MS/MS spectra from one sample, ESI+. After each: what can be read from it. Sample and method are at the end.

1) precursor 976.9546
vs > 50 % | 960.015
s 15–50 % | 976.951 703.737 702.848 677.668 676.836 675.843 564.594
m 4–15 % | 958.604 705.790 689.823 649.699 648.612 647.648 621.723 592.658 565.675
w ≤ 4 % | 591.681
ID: Ion formula probably C63H124NO5+. What was isolated is the M+2 isotope of that ion. Elutes at 74.1 min.

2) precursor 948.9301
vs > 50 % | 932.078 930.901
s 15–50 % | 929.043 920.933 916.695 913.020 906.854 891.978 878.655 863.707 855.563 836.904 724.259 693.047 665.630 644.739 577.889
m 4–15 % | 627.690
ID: Ion formula probably C61H122NO5+. This scan alone may not settle the call. Elutes at 74.2 min.

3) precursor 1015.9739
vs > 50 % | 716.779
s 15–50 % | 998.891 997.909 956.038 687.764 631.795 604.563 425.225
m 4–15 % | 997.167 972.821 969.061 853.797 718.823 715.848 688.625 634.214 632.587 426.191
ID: Ion formula probably C65H127N2O5+. This ion alone may not settle the call. Elutes at 74.2 min.

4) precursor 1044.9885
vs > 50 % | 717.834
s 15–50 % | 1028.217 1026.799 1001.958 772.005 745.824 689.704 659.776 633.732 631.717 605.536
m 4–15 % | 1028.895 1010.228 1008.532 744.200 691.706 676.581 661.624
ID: Ion formula probably C67H130NO6+. Elutes at 74.3 min.

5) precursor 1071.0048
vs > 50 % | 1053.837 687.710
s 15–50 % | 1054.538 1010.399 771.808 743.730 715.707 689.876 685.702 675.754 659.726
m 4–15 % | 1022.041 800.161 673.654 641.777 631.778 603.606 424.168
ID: Ion formula probably C69H132NO6+. Elutes at 74.3 min.

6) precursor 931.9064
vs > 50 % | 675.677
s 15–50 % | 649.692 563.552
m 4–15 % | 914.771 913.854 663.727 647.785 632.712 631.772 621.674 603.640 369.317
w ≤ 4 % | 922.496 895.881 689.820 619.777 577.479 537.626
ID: Ion formula probably C61H119O5+. This ion alone may not settle the call. Some main peaks are unassigned, so the spectrum may be mixed. Elutes at 74.3 min.

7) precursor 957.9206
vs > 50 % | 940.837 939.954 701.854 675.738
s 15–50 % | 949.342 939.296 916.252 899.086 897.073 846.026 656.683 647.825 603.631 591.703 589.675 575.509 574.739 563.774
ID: Ion formula probably C63H121O5+. This scan alone may not settle the call. Elutes at 74.4 min.

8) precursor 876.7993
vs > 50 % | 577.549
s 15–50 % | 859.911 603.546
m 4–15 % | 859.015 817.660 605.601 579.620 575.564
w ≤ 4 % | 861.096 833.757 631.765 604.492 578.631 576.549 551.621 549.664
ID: Ion formula C55H106NO6+; adduct and structure open. This scan alone may not settle the call. Some main peaks are unassigned, so the spectrum may be mixed. Elutes at 74.4 min.

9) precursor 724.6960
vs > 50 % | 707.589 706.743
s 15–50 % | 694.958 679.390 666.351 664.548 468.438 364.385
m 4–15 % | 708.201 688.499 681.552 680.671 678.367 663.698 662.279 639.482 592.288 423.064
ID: Ion formula probably C49H90NO2+. This scan alone may not settle the call. Elutes at 74.5 min.

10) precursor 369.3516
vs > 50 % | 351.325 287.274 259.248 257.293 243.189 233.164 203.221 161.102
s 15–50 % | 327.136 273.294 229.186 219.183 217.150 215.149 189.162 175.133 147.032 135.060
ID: Ion formula C27H45+; adduct and structure open. This scan alone may not settle the call. Some main peaks are unassigned, so the spectrum may be mixed. Elutes at 74.5 min.

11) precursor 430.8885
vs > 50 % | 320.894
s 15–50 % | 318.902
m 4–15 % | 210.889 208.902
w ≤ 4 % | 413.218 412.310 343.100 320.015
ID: Reads as inorganic or metal-containing ion. This scan alone may not settle the call. Elutes at 74.6 min.

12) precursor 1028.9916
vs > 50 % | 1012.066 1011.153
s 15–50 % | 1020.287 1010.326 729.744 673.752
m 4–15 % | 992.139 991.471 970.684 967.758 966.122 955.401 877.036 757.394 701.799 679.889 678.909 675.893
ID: Ion formula probably C67H130NO5+. This scan alone may not settle the call. Elutes at 74.6 min.

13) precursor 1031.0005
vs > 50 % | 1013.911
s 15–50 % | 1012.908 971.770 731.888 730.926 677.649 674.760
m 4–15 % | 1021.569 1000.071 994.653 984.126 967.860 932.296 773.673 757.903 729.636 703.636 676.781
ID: Ion formula probably C67H130NO5+. What was isolated is the M+2 isotope of that ion. Elutes at 74.7 min.

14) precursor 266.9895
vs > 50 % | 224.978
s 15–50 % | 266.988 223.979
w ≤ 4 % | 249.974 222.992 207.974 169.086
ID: Reads as inorganic or metal-containing ion. Elutes at 74.7 min.

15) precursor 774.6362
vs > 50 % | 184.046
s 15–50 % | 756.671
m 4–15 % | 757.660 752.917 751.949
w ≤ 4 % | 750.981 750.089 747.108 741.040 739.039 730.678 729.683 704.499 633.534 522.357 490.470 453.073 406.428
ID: Ion formula probably C44H89NO7P+. Elutes at 74.8 min.

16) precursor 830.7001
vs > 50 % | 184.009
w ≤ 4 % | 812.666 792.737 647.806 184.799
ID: Ion formula probably C48H97NO7P+. This scan alone may not settle the call. Some main peaks are unassigned, so the spectrum may be mixed. Elutes at 74.8 min.

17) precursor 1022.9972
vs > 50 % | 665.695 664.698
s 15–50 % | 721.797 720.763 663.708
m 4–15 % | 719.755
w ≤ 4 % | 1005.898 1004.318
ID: Ion formula C65H130NO6+; adduct and structure open. What was isolated is the M+2 isotope of that ion. Elutes at 74.9 min.

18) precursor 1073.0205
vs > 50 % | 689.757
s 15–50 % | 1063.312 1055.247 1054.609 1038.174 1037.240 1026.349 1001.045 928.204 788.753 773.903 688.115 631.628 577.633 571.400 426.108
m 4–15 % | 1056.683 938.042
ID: Ion formula probably C69H134NO6+. Elutes at 74.9 min.

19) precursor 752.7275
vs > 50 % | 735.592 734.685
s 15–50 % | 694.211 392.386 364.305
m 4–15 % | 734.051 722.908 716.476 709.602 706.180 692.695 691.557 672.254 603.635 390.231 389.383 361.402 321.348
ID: Ion formula probably C51H94NO2+. Elutes at 75.1 min.

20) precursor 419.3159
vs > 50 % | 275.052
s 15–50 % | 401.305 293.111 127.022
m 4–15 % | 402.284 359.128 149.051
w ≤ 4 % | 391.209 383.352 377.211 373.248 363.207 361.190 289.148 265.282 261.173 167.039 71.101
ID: Ion formula C26H43O4+; adduct and structure open. This scan alone may not settle the call. Some main peaks are unassigned, so the spectrum may be mixed. Elutes at 75.2 min.

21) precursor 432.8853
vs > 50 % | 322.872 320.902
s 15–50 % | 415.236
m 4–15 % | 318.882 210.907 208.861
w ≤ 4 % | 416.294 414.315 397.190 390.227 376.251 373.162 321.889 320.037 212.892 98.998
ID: Reads as inorganic or metal-containing ion. This scan alone may not settle the call. Elutes at 75.2 min.

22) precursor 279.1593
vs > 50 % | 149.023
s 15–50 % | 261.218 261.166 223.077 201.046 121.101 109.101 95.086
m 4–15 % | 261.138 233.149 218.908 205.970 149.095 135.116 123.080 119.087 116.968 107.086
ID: Likely formula C16H22O4 ([M+H]+, ion C16H23O4+). This scan alone may not settle the call. Elutes at 75.2 min.
Peaks:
149.095 C10H13O+ (loss of C6H10O3)
149.023 C8H5O3+ (loss of C8H18O)
135.116 C10H15+ (loss of C6H8O4)
123.080 C8H11O+ (loss of C8H12O3)
121.101 C9H13+ (loss of C7H10O4)
109.101 C8H13+ (loss of C8H10O4)
107.086 C8H11+ (loss of C8H12O4)
95.086 C7H11+ (loss of C9H12O4)

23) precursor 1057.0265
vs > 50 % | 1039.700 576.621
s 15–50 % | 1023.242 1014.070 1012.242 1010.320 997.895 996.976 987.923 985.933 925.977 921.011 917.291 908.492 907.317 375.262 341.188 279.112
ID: Ion formula probably C69H134NO5+. This scan alone may not settle the call. Elutes at 75.3 min.

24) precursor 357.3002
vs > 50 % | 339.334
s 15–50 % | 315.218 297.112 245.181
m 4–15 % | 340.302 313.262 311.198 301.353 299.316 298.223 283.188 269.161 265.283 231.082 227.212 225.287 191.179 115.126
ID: Ion formula C21H41O4+; adduct and structure open. This scan alone may not settle the call. Some main peaks are unassigned, so the spectrum may be mixed. Elutes at 75.3 min.

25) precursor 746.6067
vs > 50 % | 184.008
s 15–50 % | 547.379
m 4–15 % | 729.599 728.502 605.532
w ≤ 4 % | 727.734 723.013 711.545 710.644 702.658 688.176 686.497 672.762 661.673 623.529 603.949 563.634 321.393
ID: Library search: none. Candidate ion formulas, none certain: C42H85NO7P+ (score 0.46, explains 47%). Elutes at 75.3 min.

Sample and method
Source: Homo sapiens
Instrument: LTQ Orbitrap Velos
Method: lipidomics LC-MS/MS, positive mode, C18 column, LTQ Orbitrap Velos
Material: cultured lung cells, lipid extract
Time: 36 h
Extract: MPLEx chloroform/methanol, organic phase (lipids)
Strain: Calu-3
Treatment: pandemic H1N1 influenza virus (Cal04)
Data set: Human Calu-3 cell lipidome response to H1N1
Keywords: omics, lipidomics, H7N9
